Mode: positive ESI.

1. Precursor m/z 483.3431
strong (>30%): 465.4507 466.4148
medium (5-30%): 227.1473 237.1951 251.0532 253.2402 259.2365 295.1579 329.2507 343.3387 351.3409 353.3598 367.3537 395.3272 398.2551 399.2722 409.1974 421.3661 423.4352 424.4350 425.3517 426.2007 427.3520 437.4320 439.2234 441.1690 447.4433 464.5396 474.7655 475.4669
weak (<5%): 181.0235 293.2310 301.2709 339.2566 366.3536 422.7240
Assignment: Best ion formula, uncertain: C29H48NaO4+. Another ion of the same compound would help confirm this. It comes off at 4631 s.

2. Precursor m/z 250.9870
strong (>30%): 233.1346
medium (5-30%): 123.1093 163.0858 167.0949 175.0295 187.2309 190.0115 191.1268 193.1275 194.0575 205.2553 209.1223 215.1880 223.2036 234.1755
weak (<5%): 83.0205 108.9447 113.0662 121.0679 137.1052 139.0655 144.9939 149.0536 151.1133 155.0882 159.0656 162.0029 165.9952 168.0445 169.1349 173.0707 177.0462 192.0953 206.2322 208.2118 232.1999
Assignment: Reads as inorganic or metal-containing ion. A better scan would help confirm this. It comes off at 4629 s.

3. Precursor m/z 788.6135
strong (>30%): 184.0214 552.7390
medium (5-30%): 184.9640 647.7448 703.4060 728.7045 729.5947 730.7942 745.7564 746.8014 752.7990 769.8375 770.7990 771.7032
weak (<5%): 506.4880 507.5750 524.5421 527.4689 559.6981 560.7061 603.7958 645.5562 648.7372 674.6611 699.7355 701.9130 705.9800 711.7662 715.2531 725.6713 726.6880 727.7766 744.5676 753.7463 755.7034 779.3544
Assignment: Best ion formula, uncertain: C44H87NO8P+. It comes off at 4647 s.

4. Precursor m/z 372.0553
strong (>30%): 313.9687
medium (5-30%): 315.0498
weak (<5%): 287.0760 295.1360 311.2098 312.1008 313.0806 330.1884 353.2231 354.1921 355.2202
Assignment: Reads as inorganic or metal-containing ion. A better scan would help confirm this. It comes off at 4657 s.

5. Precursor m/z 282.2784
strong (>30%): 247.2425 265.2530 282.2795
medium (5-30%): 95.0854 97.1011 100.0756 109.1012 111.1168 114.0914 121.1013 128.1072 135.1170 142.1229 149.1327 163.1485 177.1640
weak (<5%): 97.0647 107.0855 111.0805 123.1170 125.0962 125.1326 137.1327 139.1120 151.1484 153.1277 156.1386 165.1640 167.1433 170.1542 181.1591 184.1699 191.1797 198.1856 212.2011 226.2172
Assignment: Tentatively the lipid FA 18:1 amide (C18H35NO, [M+H]+). It comes off at 4651 s.
Annotated peaks: 95.0854: C7H11+ loss of C11H25NO | 97.0647: C6H9O+ loss of C12H27N | 97.1011: C7H13+ loss of C11H23NO | 100.0756: C5H10NO+ loss of C13H26 | 107.0855: C8H11+ loss of C10H25NO | 109.1012: C8H13+ loss of C10H23NO | 111.0805: C7H11O+ loss of C11H25N | 111.1168: C8H15+ loss of C10H21NO | 114.0914: C6H12NO+ loss of C12H24 | 121.1013: C9H13+ loss of C9H23NO | 123.1170: C9H15+ loss of C9H21NO | 125.0962: C8H13O+ loss of C10H23N | 125.1326: C9H17+ loss of C9H19NO | 128.1072: C7H14NO+ loss of C11H22 | 135.1170: C10H15+ loss of C8H21NO | 137.1327: C10H17+ loss of C8H19NO | 139.1120: C9H15O+ loss of C9H21N | 142.1229: C8H16NO+ loss of C10H20 | 149.1327: C11H17+ loss of C7H19NO | 151.1484: C11H19+ loss of C7H17NO | 153.1277: C10H17O+ loss of C8H19N | 156.1386: C9H18NO+ loss of C9H18 | 165.1640: C12H21+ loss of C6H15NO | 167.1433: C11H19O+ loss of C7H17N | 170.1542: C10H20NO+ loss of C8H16 | 181.1591: C12H21O+ loss of C6H15N | 184.1699: C11H22NO+ loss of C7H14 | 198.1856: C12H24NO+ loss of C6H12 | 212.2011: C13H26NO+ loss of C5H10 | 226.2172: C14H28NO+ loss of C4H8 | 247.2425: C18H31+ loss of H2O + NH3 | 265.2530: C18H33O+ loss of NH3 | 282.2795: C18H36NO+ precursor

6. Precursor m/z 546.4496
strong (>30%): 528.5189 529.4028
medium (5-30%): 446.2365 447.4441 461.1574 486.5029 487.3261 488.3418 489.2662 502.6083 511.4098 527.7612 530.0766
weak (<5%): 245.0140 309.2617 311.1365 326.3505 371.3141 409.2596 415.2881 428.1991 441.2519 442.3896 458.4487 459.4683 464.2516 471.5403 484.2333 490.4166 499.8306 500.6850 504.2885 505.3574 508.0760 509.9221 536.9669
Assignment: Best ion formula, uncertain: C34H60NO4+. A better scan would help confirm this. Much of the strong signal is not assigned to this ion. It comes off at 4650 s.

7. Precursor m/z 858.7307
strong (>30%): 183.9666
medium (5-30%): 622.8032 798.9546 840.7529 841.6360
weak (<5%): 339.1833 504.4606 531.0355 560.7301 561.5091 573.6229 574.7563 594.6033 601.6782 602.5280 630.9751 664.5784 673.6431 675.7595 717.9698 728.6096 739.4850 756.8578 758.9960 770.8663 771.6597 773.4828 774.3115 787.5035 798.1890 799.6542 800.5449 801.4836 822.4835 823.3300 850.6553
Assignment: Best ion formula, uncertain: C50H101NO7P+. Another ion of the same compound would help confirm this. Much of the strong signal is not assigned to this ion. It comes off at 4622 s.

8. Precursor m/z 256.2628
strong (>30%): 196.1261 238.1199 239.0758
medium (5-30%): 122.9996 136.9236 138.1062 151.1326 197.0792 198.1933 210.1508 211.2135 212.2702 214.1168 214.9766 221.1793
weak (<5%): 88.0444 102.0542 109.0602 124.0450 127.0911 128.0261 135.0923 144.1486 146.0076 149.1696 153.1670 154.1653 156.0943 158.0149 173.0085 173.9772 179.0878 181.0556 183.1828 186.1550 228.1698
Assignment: Best ion formula, uncertain: C16H34NO+. Much of the strong signal is not assigned to this ion. It comes off at 4670 s.

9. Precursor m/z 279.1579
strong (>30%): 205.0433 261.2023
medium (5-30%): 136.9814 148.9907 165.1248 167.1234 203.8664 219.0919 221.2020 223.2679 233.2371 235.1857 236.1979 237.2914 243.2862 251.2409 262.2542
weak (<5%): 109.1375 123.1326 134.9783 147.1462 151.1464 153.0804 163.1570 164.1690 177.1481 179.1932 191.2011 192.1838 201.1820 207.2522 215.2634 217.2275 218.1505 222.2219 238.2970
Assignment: The ion is C16H23O4+. A better scan would help confirm this. Much of the strong signal is not assigned to this ion. It comes off at 4633 s.

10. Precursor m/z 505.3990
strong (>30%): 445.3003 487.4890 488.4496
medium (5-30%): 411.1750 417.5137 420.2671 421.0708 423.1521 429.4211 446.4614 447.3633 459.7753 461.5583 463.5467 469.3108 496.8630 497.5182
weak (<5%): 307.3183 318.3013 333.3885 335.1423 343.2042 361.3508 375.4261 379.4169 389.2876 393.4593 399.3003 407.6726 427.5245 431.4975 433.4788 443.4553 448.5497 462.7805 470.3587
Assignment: Best ion formula, uncertain: C30H53N2O4+. A better scan would help confirm this. Much of the strong signal is not assigned to this ion. It comes off at 4636 s.

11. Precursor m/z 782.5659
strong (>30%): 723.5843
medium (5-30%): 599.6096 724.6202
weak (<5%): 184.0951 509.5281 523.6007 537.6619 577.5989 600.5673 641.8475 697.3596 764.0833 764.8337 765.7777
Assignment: The ion is C42H82NNaO8P+. A better scan would help confirm this. It comes off at 4674 s.

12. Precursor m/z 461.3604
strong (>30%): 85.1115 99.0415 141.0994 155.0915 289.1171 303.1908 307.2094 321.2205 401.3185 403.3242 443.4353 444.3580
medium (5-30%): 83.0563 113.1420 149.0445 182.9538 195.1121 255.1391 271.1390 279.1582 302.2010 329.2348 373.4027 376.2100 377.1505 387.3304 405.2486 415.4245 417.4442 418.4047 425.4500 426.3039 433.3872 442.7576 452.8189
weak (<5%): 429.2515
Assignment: Best ion formula, uncertain: C29H49O4+. A better scan would help confirm this. Much of the strong signal is not assigned to this ion. It comes off at 4656 s.

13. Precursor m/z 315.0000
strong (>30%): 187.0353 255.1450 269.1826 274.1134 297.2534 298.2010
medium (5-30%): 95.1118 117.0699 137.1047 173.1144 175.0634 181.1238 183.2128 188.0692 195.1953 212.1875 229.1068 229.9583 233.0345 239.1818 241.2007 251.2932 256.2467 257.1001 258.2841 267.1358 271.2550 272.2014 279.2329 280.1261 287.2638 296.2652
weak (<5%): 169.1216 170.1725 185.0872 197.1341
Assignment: Reads as inorganic or metal-containing ion. A better scan would help confirm this. It comes off at 4639 s.

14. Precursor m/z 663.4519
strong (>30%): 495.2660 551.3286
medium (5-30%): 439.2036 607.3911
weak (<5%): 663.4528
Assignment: Tentatively Tris(2,4-di-tert-butylphenyl)phosphate, CC(C)(C)c1ccc(OP(=O)(Oc2ccc(C(C)(C)C)cc2C(C)(C)C)Oc2ccc(C(C)(C)C)cc2C(C)(C)C)c(C(C)(C)C)c1 (C42H63O4P, [M+H]+). Likely class: Organic phosphoric acids and derivatives. It comes off at 4652 s.
Annotated peaks: 439.2036: C26H32O4P+ | 495.2660: C30H40O4P+ loss of C12H24 | 551.3286: C34H48O4P+ loss of C8H16 | 607.3911: C38H56O4P+ loss of C4H8 | 663.4528: C42H64O4P+ precursor
Possible structures for C42H63O4P [M+H]+ (probability): Tris(2,4-di-tert-butylphenyl)phosphate, CC(C)(C)c1ccc(OP(=O)(Oc2ccc(C(C)(C)C)cc2C(C)(C)C)Oc2ccc(C(C)(C)C)cc2C(C)(C)C)c(C(C)(C)C)c1: 54% | tris(3,5-ditert-butylphenyl) phosphate, CC(C)(C)c1cc(OP(=O)(Oc2cc(C(C)(C)C)cc(C(C)(C)C)c2)Oc2cc(C(C)(C)C)cc(C(C)(C)C)c2)cc(C(C)(C)C)c1: 4% | none of these: 42%

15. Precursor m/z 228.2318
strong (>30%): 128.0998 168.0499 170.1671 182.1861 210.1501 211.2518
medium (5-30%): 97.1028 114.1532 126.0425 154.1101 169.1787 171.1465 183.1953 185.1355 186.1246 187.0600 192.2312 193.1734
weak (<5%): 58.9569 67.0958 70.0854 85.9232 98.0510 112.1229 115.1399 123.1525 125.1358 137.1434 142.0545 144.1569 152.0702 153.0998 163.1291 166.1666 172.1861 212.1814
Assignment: Best ion formula, uncertain: C14H30NO+. A better scan would help confirm this. Much of the strong signal is not assigned to this ion. It comes off at 4658 s.

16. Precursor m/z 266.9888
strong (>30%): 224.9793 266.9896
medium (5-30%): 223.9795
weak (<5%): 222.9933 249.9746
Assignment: Reads as inorganic or metal-containing ion. It comes off at 4678 s.

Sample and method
Species: Homo sapiens
MS platform: LTQ Orbitrap Velos
Study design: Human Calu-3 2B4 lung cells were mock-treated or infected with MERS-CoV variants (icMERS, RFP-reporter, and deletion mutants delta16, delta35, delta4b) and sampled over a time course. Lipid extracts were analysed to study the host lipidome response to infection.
Sample: time: 7 hours; method: lipidomics, positive mode; material: Calu-3 2B4 cells; treatment: MERS-CoV delta16 mutant infection
Study: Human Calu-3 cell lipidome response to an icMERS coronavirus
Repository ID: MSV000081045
